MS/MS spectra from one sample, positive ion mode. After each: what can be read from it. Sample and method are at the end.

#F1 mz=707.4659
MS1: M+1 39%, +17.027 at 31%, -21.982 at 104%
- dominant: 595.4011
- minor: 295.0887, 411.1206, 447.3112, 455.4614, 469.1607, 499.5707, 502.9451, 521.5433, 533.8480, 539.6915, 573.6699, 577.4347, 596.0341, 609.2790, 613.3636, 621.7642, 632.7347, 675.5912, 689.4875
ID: Best ion formula, uncertain: C38H69NaO8P+. This ion alone may not settle the call. RT 42.8 min. CE 35.

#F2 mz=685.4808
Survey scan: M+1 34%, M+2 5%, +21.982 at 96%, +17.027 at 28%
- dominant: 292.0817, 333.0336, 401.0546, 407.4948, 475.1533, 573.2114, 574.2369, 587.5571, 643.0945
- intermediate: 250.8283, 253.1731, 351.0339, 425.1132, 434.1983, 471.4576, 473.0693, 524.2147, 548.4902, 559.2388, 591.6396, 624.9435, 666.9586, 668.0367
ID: Best ion formula, uncertain: C38H70O8P+. A better scan would help confirm this. Some main peaks are unassigned, so the spectrum may be mixed. RT 42.8 min. CE 35.

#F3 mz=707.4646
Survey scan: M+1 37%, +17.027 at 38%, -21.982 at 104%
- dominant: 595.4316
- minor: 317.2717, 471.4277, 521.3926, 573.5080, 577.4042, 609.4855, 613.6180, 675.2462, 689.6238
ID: Tentatively the lipid PA 35:3 (C38H69O8P, [M+Na]+). This ion alone may not settle the call. Confidence 0.67. RT 42.8 min. CE 35.

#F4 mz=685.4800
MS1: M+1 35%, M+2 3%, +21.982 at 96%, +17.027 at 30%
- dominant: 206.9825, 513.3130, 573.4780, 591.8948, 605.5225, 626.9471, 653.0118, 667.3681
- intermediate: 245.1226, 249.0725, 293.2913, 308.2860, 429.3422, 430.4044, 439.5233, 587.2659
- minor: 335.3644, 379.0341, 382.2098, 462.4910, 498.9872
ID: Best ion formula, uncertain: C38H70O8P+. A better scan would help confirm this. Some main peaks are unassigned, so the spectrum may be mixed. RT 42.8 min. CE 35.

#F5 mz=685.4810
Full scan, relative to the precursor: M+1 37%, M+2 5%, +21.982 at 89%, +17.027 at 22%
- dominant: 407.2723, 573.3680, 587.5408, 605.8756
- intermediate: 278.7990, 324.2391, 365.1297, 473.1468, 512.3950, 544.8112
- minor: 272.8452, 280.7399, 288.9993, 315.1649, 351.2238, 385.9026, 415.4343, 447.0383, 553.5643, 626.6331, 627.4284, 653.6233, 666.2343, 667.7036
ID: Best ion formula, uncertain: C38H70O8P+. A better scan would help confirm this. Some main peaks are unassigned, so the spectrum may be mixed. RT 42.8 min. CE 35.

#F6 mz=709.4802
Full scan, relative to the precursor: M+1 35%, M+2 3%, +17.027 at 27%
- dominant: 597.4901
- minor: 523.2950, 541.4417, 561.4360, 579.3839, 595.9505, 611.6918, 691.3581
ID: Best ion formula, uncertain: C40H70O8P+. Confidence 0.55. RT 42.8 min. CE 35.
Candidates for C40H69O8P [M+H]+, with the chance of each: CCC=CCC=CCC=CCC=CCCCCCCCCC(=O)OC(COC(=O)CCCCCCCC=CCCCC)COP(=O)(O)OC: 16%; CCC=CCC=CCC=CCCCCCCCCCC(=O)OC(COC(=O)CCCCCCCC=CCC=CCCC)COP(=O)(O)OC: 7%; CCC=CCC=CCC=CCCCCCC(=O)OC(COC(=O)CCCCCCCCCC=CCC=CCCCCC)COP(=O)(O)OC: 6%; CCC=CCC=CCC=CCCCCCCCC(=O)OC(COC(=O)CCCCCCCC=CCC=CCCCCC)COP(=O)(O)OC: 6%; CCC=CCC=CCC=CCC=CCCCCCCC(=O)OC(COC(=O)CCCCCCCC=CCCCCCC)COP(=O)(O)OC: 5%; not listed: 60%

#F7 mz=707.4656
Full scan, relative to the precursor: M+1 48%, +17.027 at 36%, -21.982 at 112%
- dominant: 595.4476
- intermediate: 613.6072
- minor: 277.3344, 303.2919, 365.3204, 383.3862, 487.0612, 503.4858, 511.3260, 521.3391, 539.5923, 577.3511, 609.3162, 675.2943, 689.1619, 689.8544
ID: Tentatively the lipid PA 35:3 (C38H69O8P, [M+Na]+). This ion alone may not settle the call. Confidence 0.55. RT 42.8 min. CE 35.

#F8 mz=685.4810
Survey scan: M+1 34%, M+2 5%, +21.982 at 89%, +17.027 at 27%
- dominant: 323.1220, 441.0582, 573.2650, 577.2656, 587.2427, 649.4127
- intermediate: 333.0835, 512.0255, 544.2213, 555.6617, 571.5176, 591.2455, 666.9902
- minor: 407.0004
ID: Best ion formula, uncertain: C38H70O8P+. A better scan would help confirm this. Some main peaks are unassigned, so the spectrum may be mixed. RT 42.9 min. CE 35.

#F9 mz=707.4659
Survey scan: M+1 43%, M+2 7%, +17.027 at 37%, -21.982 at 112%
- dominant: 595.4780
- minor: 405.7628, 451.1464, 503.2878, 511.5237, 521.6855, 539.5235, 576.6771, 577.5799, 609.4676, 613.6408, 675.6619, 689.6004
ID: Best ion formula, uncertain: C38H69NaO8P+. This ion alone may not settle the call. RT 42.9 min. CE 35.

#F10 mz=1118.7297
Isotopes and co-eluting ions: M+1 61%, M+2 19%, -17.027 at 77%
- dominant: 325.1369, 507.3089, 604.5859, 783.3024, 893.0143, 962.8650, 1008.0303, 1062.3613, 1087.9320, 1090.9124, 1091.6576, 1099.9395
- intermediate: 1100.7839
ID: Best ion formula, uncertain: C60H96N9O11+. This ion alone may not settle the call. Some main peaks are unassigned, so the spectrum may be mixed. RT 42.9 min. CE 35.

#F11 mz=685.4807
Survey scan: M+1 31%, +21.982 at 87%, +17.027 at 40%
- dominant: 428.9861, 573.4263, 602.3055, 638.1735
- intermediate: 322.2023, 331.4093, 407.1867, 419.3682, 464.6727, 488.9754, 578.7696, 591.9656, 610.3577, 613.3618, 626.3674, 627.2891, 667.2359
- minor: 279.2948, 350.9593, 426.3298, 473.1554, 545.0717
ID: Best ion formula, uncertain: C38H70O8P+. A better scan would help confirm this. Some main peaks are unassigned, so the spectrum may be mixed. RT 42.9 min. CE 35.

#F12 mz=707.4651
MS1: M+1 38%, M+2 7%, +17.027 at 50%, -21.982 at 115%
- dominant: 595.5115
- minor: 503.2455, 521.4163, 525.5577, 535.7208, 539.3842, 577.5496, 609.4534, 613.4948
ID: Best ion formula, uncertain: C38H69NaO8P+. This ion alone may not settle the call. Some main peaks are unassigned, so the spectrum may be mixed. RT 42.9 min. CE 35.

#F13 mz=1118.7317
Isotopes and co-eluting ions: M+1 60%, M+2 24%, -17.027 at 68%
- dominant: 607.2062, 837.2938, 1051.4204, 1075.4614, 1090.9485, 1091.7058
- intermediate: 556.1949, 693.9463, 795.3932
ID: Best ion formula, uncertain: C60H96N9O11+. This ion alone may not settle the call. Some main peaks are unassigned, so the spectrum may be mixed. RT 43.0 min. CE 35.

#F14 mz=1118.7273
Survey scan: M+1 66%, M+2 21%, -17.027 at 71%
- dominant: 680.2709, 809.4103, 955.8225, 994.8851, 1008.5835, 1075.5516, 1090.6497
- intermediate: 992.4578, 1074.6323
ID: Best ion formula, uncertain: C60H96N9O11+. This ion alone may not settle the call. Some main peaks are unassigned, so the spectrum may be mixed. RT 43.0 min. CE 35.

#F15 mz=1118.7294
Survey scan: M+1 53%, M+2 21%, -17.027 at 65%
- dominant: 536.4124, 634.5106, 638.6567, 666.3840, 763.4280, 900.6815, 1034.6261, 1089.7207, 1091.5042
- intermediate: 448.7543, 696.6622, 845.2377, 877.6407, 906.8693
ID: Best ion formula, uncertain: C60H96N9O11+. This ion alone may not settle the call. Confidence 0.84. RT 43.0 min. CE 35.

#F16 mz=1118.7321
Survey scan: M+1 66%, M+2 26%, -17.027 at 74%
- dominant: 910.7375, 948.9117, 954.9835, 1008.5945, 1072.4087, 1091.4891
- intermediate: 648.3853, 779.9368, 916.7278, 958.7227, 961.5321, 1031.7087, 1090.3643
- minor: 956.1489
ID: Best ion formula, uncertain: C60H96N9O11+. This ion alone may not settle the call. Some main peaks are unassigned, so the spectrum may be mixed. RT 43.1 min. CE 35.

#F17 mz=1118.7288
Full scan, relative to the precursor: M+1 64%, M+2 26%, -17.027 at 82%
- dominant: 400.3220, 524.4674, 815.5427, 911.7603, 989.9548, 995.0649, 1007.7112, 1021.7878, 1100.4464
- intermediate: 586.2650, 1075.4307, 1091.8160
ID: Best ion formula, uncertain: C60H96N9O11+. This ion alone may not settle the call. Some main peaks are unassigned, so the spectrum may be mixed. RT 43.1 min. CE 35.

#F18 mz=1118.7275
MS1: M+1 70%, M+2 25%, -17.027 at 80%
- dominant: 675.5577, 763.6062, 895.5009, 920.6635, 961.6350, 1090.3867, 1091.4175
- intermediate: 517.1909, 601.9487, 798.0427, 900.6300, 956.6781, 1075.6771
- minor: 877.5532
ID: Neutral losses: C6H10O5 to 956.6781. Best ion formula, uncertain: C60H96N9O11+. This ion alone may not settle the call. Confidence 0.74. RT 43.2 min. CE 35.

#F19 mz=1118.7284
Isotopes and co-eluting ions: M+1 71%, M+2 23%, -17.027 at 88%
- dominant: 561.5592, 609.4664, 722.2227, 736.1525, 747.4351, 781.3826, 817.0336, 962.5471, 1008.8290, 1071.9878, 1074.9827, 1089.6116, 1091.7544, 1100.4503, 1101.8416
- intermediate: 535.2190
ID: Best ion formula, uncertain: C60H96N9O11+. This ion alone may not settle the call. Some main peaks are unassigned, so the spectrum may be mixed. RT 43.2 min. CE 35.

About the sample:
Study organism: Brassica oleracea var. capitata
Instrument: LTQ-FT (Thermo Fisher Scientific)
Run details: cultivar: Hatukoi; tissue: leaf; organism: Brassica oleracea var. capitata
Project: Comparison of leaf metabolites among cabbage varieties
